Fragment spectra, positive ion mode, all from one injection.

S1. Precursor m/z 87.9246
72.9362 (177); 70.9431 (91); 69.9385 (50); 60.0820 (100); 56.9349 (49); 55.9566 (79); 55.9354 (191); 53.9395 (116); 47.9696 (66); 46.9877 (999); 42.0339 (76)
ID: Likely inorganic or metal-containing ion.

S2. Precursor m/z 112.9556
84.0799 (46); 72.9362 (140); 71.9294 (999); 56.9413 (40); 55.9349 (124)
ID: Likely inorganic or metal-containing ion.

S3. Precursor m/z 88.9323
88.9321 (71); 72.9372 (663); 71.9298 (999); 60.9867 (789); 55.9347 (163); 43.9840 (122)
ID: Likely inorganic or metal-containing ion.

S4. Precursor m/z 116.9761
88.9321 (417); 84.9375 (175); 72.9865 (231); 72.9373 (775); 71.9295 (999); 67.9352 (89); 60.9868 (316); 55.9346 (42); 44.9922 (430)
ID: Likely inorganic or metal-containing ion.

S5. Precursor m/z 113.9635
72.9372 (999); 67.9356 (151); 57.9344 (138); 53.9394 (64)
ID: Likely inorganic or metal-containing ion.

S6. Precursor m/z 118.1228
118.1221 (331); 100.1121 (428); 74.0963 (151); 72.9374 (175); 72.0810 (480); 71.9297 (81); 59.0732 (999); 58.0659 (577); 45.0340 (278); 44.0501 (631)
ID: [M+H]+ of C6H15NO, probably N,N-Diethylethanolamine, CCN(CC)CCO. Likely class: Organonitrogen compounds.
Candidates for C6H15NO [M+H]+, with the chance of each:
N,N-Diethylethanolamine, CCN(CC)CCO, p=0.80
something else, p=0.20
Fragment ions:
44.0501 C2H6N+ loss of C4H10O
45.0340 C2H5O+ loss of C4H11N
58.0659 C3H8N+ loss of C3H8O
72.0810 C4H10N+ loss of C2H6O
74.0963 C4H12N+ loss of C2H4O
100.1121 C6H14N+ loss of H2O
118.1221 precursor

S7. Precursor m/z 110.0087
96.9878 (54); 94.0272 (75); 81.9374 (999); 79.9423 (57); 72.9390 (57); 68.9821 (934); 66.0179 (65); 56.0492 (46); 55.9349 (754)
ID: Likely inorganic or metal-containing ion.

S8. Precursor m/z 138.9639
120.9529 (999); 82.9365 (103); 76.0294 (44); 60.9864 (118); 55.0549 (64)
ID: Likely inorganic or metal-containing ion.

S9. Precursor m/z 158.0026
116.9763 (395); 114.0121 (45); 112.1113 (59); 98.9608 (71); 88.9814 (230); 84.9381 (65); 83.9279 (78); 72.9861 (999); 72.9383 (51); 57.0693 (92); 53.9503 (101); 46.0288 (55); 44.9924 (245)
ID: Likely inorganic or metal-containing ion.

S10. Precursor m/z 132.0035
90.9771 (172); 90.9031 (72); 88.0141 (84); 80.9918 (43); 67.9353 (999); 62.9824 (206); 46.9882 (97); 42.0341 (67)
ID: Likely inorganic or metal-containing ion.

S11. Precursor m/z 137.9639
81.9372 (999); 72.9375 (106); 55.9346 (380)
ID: Likely inorganic or metal-containing ion.

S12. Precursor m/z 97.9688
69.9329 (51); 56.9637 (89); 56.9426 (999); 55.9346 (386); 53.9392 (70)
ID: Likely inorganic or metal-containing ion.

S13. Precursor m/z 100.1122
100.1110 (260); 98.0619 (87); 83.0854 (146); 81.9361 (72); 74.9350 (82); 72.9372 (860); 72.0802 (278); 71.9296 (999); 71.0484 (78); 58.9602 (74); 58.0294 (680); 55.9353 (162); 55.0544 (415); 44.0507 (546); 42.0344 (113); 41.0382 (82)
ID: Ion C6H14N+, likely [M+H]+ of C6H13N; structure open. Some main peaks are unassigned, so the spectrum may be mixed.

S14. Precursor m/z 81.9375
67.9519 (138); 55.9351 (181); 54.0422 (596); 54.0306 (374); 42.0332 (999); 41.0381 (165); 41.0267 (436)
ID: Formula: undetermined. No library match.

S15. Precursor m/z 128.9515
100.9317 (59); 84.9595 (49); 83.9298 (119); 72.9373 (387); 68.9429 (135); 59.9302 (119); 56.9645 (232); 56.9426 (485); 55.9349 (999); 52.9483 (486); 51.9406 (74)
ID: Likely inorganic or metal-containing ion.

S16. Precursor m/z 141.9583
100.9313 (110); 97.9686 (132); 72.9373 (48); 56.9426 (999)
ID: Likely inorganic or metal-containing ion.

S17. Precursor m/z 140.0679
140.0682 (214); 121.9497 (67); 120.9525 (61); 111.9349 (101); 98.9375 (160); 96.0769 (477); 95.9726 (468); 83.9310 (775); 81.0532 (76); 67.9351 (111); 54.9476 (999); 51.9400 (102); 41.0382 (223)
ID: Mass differences fit CO2 to 96.0769. Small ions: 41.0382 C3H5+. Formula: undetermined. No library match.

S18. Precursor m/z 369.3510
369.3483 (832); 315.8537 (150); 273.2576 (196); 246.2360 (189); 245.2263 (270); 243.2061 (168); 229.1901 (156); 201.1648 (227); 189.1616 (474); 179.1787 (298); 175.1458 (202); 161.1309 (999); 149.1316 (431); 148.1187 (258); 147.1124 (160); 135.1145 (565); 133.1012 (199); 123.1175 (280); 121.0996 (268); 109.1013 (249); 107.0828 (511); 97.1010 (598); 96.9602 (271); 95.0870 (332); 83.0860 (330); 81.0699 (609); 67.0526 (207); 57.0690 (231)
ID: Small ions: 149.1316 C11H17+, 147.1124 C6H15N2O2+, 133.1012 C10H13+, 123.1175 C9H15+, 109.1013 C8H13+, 97.1010 C7H13+, 83.0860 C6H11+, 81.0699 C6H9+, 57.0690 C4H9+. Formula: undetermined. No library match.

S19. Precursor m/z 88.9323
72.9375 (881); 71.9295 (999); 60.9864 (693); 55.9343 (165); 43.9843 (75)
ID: Likely inorganic or metal-containing ion.

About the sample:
Species: Homo sapiens
Mass spectrometer: 6545 Q-TOF LC/MS
Data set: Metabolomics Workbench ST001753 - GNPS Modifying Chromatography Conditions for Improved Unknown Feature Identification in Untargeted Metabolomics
Keywords: GNPS
